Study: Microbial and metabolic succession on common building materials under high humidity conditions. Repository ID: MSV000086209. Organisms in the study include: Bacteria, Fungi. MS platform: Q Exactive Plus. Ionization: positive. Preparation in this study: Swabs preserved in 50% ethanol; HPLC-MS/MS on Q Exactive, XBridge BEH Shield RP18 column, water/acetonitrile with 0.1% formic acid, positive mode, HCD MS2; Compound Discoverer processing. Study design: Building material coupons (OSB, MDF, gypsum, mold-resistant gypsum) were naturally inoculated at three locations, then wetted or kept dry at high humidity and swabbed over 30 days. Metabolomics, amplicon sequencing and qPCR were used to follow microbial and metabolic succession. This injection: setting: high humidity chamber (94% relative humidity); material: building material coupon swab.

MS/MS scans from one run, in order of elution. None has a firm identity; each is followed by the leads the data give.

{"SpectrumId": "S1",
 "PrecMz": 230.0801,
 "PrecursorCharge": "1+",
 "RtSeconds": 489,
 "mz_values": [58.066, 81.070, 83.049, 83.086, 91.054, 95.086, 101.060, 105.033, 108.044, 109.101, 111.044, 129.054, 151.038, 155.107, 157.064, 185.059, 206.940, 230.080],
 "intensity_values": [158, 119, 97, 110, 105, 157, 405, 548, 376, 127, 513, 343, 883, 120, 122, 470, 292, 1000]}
Precursor loses CH3NO to 185.059. Ion formula probably C13H12NO3+.

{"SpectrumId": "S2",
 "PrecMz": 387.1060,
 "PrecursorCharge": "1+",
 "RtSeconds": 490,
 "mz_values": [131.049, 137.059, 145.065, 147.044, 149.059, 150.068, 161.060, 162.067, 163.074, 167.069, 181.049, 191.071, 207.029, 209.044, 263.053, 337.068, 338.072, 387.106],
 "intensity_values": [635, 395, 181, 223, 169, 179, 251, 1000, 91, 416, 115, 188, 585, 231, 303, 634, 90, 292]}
Assigned ions: 207.029 C10H7O5+, 131.049 C9H7O+. Tentatively Cleomiscosin B, COc1cc(C2Oc3c(c(OC)cc4ccc(=O)oc34)OC2CO)ccc1O or a related isomer (C20H18O8, [M+H]+). Class: Coumarinolignans.
Possible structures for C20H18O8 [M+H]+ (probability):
Cleomiscosin B, COc1cc(C2Oc3c(c(OC)cc4ccc(=O)oc34)OC2CO)ccc1O: 36%
Cleomiscosin A, COc1cc(C2Oc3c(OC)cc4ccc(=O)oc4c3OC2CO)ccc1O: 23%
COc1ccc(C2Oc3c(OC)cc4ccc(=O)oc4c3OC2CO)cc1O: 6%
not listed: 35%

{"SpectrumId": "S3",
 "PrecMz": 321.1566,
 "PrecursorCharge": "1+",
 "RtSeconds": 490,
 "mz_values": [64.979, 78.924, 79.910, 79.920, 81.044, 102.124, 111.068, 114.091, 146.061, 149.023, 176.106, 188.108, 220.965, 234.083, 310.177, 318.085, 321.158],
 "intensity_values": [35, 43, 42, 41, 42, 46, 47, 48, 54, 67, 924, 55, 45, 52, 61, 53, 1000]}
Assigned ions: 176.106 C11H14NO+, 146.061 C9H8NO+, 114.091 C6H12NO+. Ion formula probably C18H22N2NaO2+.

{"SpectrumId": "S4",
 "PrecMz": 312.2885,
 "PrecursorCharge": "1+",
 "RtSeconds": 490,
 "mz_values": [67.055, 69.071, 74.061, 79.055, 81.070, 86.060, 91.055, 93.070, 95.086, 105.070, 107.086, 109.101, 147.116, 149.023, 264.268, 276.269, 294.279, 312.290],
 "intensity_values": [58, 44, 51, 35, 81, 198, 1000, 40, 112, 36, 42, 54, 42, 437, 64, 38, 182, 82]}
Precursor loses H2O to 294.279. The ion is C19H38NO2+. A better scan would help confirm this.

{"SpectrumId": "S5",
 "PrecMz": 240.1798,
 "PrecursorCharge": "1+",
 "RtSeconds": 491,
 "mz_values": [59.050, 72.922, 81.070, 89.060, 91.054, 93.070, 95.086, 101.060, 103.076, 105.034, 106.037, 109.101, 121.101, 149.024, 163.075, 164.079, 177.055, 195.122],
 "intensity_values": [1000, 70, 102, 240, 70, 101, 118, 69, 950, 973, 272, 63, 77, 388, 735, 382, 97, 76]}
Main product ions: 103.076 C5H11O2+, 95.086 C7H11+, 93.070 C7H9+, 89.060 C4H9O2+, 81.070 C6H9+, 59.050 C3H7O+. [M+NH4]+ of C10H22O5, probably Tetraglyme, COCCOCCOCCOCCOC.

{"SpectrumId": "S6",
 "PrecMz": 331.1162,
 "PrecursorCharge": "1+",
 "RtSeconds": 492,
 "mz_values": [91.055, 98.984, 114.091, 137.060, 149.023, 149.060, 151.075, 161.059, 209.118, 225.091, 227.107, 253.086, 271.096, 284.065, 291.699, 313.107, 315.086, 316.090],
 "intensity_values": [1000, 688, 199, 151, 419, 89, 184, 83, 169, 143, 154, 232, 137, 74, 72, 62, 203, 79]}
Precursor loses C2H4O2 to 271.096. Likely formula C18H18O6 ([M+H]+, ion C18H19O6+).
Possible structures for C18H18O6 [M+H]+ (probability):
3,4-bis(4-hydroxy-3-methoxyphenyl)oxolan-2-one, COc1cc(C2COC(=O)C2c2ccc(O)c(OC)c2)ccc1O: 11%
not listed: 89%

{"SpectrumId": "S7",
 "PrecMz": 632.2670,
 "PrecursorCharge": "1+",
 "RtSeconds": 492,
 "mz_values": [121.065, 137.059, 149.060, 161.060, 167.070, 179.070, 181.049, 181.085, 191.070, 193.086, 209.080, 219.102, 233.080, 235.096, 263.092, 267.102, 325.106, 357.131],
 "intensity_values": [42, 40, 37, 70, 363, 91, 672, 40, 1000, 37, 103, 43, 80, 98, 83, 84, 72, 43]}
Assigned ions: 191.070 C11H11O3+, 181.049 C9H9O4+, 167.070 C9H11O3+. Tentatively buddlenol C, COc1cc(C(O)C(CO)Oc2c(OC)cc(C3OCC4C(c5cc(OC)c(O)c(OC)c5)OCC34)cc2OC)ccc1O or a related isomer (C32H38O12, [M+NH4]+). Class: Furanoid lignans.

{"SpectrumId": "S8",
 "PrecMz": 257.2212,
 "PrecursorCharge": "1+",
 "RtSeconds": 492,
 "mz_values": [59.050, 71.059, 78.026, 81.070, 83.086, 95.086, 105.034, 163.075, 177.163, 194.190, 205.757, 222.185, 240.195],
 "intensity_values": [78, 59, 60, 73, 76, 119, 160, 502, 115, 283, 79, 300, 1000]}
Precursor loses NH3 to 240.195, H2O + NH3 to 222.185. Peaks explained: 240.195 C14H26NO2+, 222.185 C14H24NO+. Likely formula C14H25NO2 ([M+NH4]+, ion C14H29N2O2+).
